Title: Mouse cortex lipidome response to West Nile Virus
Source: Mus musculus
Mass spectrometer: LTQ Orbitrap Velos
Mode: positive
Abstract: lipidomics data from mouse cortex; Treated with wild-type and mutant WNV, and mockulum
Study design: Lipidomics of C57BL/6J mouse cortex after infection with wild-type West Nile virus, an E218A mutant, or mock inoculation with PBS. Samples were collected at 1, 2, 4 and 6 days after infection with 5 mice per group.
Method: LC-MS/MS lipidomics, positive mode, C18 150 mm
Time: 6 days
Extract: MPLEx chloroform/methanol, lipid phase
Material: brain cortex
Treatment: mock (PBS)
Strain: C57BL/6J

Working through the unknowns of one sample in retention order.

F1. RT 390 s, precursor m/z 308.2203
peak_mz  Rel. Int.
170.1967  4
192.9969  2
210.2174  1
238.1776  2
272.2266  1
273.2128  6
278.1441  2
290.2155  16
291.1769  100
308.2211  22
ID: Tentative composition C18H30NO3+. A better scan would help confirm this. Much of the strong signal is not assigned to this ion.

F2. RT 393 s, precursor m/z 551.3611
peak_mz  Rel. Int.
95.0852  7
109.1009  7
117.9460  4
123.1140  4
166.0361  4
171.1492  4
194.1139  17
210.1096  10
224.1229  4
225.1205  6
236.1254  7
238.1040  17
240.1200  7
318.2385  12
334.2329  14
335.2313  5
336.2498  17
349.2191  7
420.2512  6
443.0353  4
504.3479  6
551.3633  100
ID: Small ions: 171.1492 C9H19N2O+, 109.1009 C8H13+, 95.0852 C7H11+.

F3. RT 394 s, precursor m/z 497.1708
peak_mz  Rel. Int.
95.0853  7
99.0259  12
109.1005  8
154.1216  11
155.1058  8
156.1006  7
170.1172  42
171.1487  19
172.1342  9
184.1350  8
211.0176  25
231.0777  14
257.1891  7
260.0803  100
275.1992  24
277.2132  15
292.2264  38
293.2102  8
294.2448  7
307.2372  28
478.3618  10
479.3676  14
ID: [2M+Na]+ of C13H16ClNO, probably Ketamine, CNC1(c2ccccc2Cl)CCCCC1=O. Another ion of the same compound would help confirm this.

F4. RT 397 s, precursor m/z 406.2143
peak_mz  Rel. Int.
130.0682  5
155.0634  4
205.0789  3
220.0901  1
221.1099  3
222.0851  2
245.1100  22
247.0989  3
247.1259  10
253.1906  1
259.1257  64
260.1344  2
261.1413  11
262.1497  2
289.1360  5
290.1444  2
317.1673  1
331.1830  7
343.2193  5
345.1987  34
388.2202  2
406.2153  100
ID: Neutral losses: C2H5NO2 to 331.1830. Fragments: 345.1987 C20H29N2OS+, 259.1257 C15H19N2S+, 245.1100 C14H17N2S+. Tentative composition C21H32N3O3S+.

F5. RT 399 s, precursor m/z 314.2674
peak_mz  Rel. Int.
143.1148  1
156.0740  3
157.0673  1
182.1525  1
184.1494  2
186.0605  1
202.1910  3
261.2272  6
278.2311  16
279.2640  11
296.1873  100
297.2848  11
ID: Tentative composition C18H36NO3+. Much of the strong signal is not assigned to this ion.

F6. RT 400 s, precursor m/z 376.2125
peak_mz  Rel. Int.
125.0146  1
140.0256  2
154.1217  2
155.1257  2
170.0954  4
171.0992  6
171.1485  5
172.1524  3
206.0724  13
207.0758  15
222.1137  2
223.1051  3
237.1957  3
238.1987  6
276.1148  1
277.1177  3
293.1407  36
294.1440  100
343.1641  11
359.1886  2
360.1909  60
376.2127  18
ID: Tentative composition C21H31ClN3O+. A better scan would help confirm this. Much of the strong signal is not assigned to this ion.

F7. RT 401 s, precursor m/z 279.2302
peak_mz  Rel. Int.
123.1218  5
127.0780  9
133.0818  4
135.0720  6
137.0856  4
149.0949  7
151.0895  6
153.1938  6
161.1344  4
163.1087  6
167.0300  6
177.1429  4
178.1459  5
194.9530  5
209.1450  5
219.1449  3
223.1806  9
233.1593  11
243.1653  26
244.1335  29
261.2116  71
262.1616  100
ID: Ion formula C18H31O2+; adduct and structure open. A better scan would help confirm this. Much of the strong signal is not assigned to this ion.

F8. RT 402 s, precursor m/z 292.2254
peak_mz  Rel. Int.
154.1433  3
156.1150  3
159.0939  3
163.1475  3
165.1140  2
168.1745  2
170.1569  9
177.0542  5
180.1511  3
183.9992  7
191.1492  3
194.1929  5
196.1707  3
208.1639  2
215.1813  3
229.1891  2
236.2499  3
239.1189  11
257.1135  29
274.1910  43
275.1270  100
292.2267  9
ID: Tentative composition C18H30NO2+. Much of the strong signal is not assigned to this ion.

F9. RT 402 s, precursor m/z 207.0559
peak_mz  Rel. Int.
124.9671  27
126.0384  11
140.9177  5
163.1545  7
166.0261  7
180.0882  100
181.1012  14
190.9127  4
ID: Ion formula C12H12ClO+; adduct and structure open. A better scan would help confirm this. Much of the strong signal is not assigned to this ion.

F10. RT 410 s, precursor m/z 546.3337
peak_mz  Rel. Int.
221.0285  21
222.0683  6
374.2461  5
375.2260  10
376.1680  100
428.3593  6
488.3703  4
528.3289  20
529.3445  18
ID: Ranked ion formulas (unconfirmed): C30H48N3O4S+, score 0.14.

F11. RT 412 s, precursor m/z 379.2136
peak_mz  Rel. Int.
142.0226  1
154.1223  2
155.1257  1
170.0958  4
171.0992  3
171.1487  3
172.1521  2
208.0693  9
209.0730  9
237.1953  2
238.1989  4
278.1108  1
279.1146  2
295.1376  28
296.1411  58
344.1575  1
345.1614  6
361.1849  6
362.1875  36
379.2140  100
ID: Neutral losses: NH3 to 362.1875. Small ions: 171.1487 C9H19N2O+, 170.0958 C12H12N+. Ranked ion formulas (unconfirmed): C19H31N4O2S+, score 0.26.

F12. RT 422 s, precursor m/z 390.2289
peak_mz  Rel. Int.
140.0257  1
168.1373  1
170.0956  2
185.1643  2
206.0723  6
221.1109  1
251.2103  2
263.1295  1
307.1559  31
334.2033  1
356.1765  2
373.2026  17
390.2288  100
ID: Neutral losses: NH3 to 373.2026. Small ions: 170.0956 C12H12N+. Ranked ion formulas (unconfirmed): C22H33ClN3O+, score 0.69; C21H33N3O2P+, score 0.12. If right, neutral C22H32ClN3O, [M+H]+.

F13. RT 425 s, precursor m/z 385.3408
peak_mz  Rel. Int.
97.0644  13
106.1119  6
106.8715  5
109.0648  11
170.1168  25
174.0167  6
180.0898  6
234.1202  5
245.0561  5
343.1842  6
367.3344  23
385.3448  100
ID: Small ions: 109.0648 C7H9O+, 97.0644 C6H9O+.

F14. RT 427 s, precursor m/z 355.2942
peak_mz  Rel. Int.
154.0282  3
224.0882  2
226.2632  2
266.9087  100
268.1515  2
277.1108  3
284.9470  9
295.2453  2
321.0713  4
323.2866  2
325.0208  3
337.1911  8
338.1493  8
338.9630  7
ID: Tentative composition C20H39N2O3+. A better scan would help confirm this.

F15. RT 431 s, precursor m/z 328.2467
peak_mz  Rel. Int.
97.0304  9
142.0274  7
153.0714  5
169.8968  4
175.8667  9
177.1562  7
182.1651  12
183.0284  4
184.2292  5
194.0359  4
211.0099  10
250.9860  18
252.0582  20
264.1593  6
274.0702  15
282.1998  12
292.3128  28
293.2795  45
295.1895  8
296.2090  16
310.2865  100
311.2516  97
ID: Ion formula C18H34NO4+; adduct and structure open. A better scan would help confirm this. Much of the strong signal is not assigned to this ion.

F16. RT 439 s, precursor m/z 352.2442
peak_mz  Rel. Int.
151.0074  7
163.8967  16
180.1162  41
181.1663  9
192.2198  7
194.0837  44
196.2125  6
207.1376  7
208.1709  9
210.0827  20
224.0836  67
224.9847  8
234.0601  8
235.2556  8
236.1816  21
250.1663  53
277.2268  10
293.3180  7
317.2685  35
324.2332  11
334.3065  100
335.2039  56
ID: Ion formula C18H35NNaO4+; adduct and structure open. A better scan would help confirm this.

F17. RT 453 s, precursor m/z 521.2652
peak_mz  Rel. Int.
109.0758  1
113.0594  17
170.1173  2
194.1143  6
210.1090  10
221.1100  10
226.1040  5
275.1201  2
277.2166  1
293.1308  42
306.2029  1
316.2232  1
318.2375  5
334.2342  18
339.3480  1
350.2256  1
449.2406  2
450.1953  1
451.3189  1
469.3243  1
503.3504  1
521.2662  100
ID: Small ions: 113.0594 C6H9O2+. Ranked ion formulas (unconfirmed): C27H41N2O6S+, score 0.17.

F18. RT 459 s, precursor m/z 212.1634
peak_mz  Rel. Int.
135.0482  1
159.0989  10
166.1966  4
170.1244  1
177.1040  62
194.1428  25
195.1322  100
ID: Tentative composition C12H22NO2+. Much of the strong signal is not assigned to this ion.

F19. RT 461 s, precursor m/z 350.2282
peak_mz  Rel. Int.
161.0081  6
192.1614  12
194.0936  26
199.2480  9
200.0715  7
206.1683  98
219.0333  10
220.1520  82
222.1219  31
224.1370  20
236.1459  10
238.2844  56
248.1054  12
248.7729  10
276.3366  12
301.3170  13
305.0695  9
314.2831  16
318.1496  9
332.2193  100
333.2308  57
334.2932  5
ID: Neutral losses: H2O to 332.2193. Ion formula C18H33NNaO4+; adduct and structure open. A better scan would help confirm this.

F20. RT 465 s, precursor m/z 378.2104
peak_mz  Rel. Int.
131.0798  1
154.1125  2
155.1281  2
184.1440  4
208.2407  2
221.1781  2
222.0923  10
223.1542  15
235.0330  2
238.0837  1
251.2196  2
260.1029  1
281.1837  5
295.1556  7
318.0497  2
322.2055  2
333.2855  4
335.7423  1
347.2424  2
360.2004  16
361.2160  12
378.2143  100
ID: Neutral losses: H2O to 360.2004. Small ions: 155.1281 C7H15N4+.

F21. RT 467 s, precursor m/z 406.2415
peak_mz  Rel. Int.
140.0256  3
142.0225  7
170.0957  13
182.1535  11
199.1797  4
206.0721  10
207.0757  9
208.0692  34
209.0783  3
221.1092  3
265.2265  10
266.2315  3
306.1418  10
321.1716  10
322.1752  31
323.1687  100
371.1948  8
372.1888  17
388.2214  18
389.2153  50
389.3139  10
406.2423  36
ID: Neutral losses: NH3 to 389.2153. Small ions: 170.0957 C12H12N+.

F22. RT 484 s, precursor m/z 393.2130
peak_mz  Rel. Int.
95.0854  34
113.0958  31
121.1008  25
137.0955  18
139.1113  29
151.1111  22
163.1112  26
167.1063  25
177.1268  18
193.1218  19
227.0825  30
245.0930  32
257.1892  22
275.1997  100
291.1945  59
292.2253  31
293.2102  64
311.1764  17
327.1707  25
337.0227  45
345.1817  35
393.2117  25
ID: Small ions: 139.1113 C9H15O+, 113.0958 C7H13O+, 95.0854 C7H11+.
